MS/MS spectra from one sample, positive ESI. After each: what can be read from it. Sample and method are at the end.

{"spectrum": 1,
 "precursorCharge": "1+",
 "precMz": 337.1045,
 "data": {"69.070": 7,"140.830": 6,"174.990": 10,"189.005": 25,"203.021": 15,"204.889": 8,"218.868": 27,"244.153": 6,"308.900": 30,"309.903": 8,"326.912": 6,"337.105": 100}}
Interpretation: Tentative composition C18H18NaO5+. This scan alone may not settle the call. It comes off at 496 s.

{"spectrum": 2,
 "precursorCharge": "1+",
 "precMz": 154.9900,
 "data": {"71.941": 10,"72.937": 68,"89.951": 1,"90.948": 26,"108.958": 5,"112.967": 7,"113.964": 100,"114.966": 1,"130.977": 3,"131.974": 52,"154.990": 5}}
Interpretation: Reads as inorganic or metal-containing ion. It comes off at 496 s.

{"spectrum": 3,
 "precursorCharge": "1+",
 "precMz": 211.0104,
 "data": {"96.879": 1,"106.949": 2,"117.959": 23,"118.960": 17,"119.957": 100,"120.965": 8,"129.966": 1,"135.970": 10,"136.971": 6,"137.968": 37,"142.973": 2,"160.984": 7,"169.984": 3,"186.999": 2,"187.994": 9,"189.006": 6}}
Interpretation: Reads as inorganic or metal-containing ion. It comes off at 498 s.

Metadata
Organism: Mus musculus
Instrument: Q Exactive
Extract: methanol-water (1:1)
Method: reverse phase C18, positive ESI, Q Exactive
Dataset: ABX 3D Mouse Plates 1-16
